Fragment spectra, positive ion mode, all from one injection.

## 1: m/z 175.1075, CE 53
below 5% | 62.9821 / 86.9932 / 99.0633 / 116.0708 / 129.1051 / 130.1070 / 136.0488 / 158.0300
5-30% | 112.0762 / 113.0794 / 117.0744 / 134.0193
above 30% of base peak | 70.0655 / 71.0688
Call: Likely formula C7H14N2O3 ([M+H]+, ion C7H15N2O3+). RT 684 s.

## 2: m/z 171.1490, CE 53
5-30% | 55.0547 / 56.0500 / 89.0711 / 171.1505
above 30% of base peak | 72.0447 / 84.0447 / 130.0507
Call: Tentatively 3-Cyclohexyl-1,1-dimethylurea, CN(C)C(=O)NC1CCCCC1 (C9H18N2O, [M+H]+). RT 746 s.
Structure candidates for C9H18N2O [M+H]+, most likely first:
- 3-Cyclohexyl-1,1-dimethylurea, CN(C)C(=O)NC1CCCCC1 51%
- something else 49%

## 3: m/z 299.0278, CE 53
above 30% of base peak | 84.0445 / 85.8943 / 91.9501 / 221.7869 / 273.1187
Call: Likely inorganic or metal-containing ion. RT 802 s.

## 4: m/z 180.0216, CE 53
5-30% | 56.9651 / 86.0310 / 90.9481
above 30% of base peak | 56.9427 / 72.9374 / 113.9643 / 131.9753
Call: Likely inorganic or metal-containing ion. RT 843 s.

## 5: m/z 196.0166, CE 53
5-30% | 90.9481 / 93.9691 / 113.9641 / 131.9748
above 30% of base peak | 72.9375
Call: Likely inorganic or metal-containing ion. RT 843 s.

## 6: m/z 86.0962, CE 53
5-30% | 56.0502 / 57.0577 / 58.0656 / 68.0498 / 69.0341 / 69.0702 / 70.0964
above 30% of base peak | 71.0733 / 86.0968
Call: Losses from the precursor: NH3 to 69.0702, C2H4 to 58.0656. The ion is C5H12N+. This scan alone may not settle the call. RT 872 s.

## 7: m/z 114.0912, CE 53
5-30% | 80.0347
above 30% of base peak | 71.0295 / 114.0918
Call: Ion formula probably C6H12NO+. This scan alone may not settle the call. The spectrum may be mixed. RT 905 s.

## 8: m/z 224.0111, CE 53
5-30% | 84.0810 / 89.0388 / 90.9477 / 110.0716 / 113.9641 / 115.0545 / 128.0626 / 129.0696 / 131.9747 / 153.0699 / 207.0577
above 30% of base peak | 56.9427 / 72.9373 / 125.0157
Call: Formula: undetermined. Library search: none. The spectrum may be mixed. RT 971 s.

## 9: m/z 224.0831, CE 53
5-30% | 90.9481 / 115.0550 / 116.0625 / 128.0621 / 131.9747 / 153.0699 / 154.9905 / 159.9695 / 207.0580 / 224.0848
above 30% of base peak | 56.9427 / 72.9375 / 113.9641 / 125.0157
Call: Losses from the precursor: NH3 to 207.0580. Formula: undetermined. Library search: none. RT 997 s.

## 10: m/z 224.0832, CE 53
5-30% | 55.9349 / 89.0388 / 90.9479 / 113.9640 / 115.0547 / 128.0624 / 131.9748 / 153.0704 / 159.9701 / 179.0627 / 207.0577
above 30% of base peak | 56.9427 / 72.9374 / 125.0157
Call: Losses from the precursor: NH3 to 207.0577. The ion is C12H15ClNO+. Some main peaks are unassigned, so the spectrum may be mixed. RT 1043 s.

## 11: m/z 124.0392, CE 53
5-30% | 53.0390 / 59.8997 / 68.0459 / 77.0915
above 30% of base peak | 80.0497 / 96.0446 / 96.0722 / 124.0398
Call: Losses from the precursor: CO to 96.0446, CO2 to 80.0497. Peaks explained: 96.0446 C5H6NO+, 80.0497 C5H6N+, 53.0390 C4H5+. [M+H]+ of C6H5NO2; a weak lead is nicotinic acid, O=C(O)c1cccnc1 or something close to it. Likely class: Pyridines and derivatives. The spectrum may be mixed. RT 1057 s.
Structure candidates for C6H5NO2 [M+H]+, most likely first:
- nicotinic acid, O=C(O)c1cccnc1 35%
- Isonicotinic acid, O=C(O)c1ccncc1 7%
- 1,4-dihydrofuro[3,4-b]pyrrol-6-one, O=C1OCc2cc[nH]c21 3%
- something else 55%

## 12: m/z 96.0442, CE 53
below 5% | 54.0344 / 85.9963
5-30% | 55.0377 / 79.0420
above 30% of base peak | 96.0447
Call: Losses from the precursor: C2H2O to 54.0344. Likely formula C5H5NO ([M+H]+, ion C5H6NO+). RT 1083 s.
Structure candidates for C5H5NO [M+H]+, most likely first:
- Pyridine-N-oxide, [O-][n+]1ccccc1 37%
- N-cyclopenta-2,4-dien-1-ylidenehydroxylamine, ON=C1C=CC=C1 21%
- something else 42%

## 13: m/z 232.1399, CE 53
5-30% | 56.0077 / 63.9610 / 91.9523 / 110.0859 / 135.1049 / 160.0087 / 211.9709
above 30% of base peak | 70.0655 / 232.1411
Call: The ion is C8H18N5O3+. This scan alone may not settle the call. RT 1087 s.

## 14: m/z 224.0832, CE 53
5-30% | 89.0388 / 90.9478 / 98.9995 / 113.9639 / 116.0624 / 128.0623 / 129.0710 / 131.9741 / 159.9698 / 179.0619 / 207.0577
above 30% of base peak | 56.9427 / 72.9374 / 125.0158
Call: Losses from the precursor: NH3 to 207.0577, CH3NO to 179.0619. The ion is C12H15ClNO+. Some main peaks are unassigned, so the spectrum may be mixed. RT 1090 s.

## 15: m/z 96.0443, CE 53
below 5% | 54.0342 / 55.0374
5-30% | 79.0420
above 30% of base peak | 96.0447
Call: Losses from the precursor: C2H2O to 54.0342. Likely formula C5H5NO ([M+H]+, ion C5H6NO+). RT 1107 s.
Structure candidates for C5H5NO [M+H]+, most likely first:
- Pyridine-N-oxide, [O-][n+]1ccccc1 37%
- N-cyclopenta-2,4-dien-1-ylidenehydroxylamine, ON=C1C=CC=C1 21%
- something else 42%

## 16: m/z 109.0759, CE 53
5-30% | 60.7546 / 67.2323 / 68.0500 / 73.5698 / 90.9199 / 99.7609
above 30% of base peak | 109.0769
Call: The ion is C6H9N2+. This scan alone may not settle the call. RT 1130 s.

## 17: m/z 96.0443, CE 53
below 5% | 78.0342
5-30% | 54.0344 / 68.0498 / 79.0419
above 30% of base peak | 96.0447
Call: Losses from the precursor: H2O to 78.0342, CO to 68.0498, C2H2O to 54.0344. Assigned ions: 78.0342 C5H4N+, 68.0498 C4H6N+, 54.0344 C3H4N+. Likely formula C5H5NO ([M+H]+, ion C5H6NO+). RT 1134 s.
Structure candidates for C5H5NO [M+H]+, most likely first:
- Pyridine-N-oxide, [O-][n+]1ccccc1 31%
- N-cyclopenta-2,4-dien-1-ylidenehydroxylamine, ON=C1C=CC=C1 31%
- something else 38%

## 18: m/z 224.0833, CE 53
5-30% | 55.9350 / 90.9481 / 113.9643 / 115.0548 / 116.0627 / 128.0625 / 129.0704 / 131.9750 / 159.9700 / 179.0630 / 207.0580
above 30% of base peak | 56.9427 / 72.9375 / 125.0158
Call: Losses from the precursor: NH3 to 207.0580, CH3NO to 179.0630. The ion is C12H15ClNO+. Some main peaks are unassigned, so the spectrum may be mixed. RT 1136 s.

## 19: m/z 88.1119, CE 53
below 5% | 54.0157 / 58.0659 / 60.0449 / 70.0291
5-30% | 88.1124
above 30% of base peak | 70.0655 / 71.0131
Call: The ion is C5H14N+. This scan alone may not settle the call. The spectrum may be mixed. RT 1147 s.

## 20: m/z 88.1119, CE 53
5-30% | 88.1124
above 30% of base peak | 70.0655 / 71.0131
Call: The ion is C5H14N+. The spectrum may be mixed. RT 1173 s.

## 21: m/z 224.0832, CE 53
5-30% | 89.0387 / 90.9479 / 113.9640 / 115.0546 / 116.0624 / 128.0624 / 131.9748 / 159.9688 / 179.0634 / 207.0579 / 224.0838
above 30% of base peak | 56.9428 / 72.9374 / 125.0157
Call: Losses from the precursor: NH3 to 207.0579. Main product ions: 207.0579 C12H12ClO+, 179.0634 C11H12Cl+, 125.0157 C7H6Cl+, 89.0387 C7H5+. The ion is C12H15ClNO+. Some main peaks are unassigned, so the spectrum may be mixed. RT 1183 s.

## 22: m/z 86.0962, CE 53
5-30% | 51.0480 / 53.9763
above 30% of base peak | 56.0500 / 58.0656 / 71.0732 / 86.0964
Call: Losses from the precursor: C2H4 to 58.0656. Peaks explained: 58.0656 C3H8N+, 56.0500 C3H6N+. Likely formula C5H11N ([M+H]+, ion C5H12N+). RT 1183 s.
Structure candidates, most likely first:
- N,N-dimethylcyclopropanamine, CN(C)C1CC1 as [M+H]+ 12%
- C=[N+](C[CH2-])CC as [M+H]+ 6%
- 1-(dimethylamino)propan-2-ol, CC(O)CN(C)C as [M+H-H2O]+ 6%
- something else 76%

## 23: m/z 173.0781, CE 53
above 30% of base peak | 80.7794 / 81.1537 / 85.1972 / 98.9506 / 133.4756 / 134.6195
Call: Ion formula probably C6H14NaO4+. Another ion of the same compound would help confirm this. Some main peaks are unassigned, so the spectrum may be mixed. RT 1210 s.

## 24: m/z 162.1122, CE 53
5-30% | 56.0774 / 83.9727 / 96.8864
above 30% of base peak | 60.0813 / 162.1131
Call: The ion is C7H16NO3+. RT 1216 s.

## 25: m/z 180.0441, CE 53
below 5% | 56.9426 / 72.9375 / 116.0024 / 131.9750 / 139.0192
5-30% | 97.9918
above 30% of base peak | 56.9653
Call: Likely calcium adduct ion: CaC6H10N3O+. RT 1216 s.

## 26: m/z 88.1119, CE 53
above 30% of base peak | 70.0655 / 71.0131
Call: The ion is C5H14N+. The spectrum may be mixed. RT 1253 s.

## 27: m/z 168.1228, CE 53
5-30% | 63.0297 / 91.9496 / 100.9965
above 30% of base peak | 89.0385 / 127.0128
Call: Ion formula probably C6H18NO4+. Some main peaks are unassigned, so the spectrum may be mixed. The spectrum may be mixed. RT 1266 s.

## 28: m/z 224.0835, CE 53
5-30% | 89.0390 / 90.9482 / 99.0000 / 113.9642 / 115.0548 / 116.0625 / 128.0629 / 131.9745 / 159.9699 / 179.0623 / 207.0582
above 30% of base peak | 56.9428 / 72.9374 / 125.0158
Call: Losses from the precursor: NH3 to 207.0582. Fragment formulas: 207.0582 C12H12ClO+, 125.0158 C7H6Cl+, 89.0390 C7H5+. The ion is C12H15ClNO+. Some main peaks are unassigned, so the spectrum may be mixed. RT 1275 s.

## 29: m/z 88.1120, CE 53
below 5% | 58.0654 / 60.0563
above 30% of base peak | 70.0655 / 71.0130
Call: The ion is C5H14N+. The spectrum may be mixed. RT 1276 s.

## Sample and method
Organism: Rattus norvegicus
Acquired on: Thermo Q Exactive Orbitrap
Treatment: fluoxetine
Material: serum
Time: 3 weeks treatment
Dose: 15 mg/kg/day
Health: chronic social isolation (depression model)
Sample metadata: group: Chronic social isolation
Data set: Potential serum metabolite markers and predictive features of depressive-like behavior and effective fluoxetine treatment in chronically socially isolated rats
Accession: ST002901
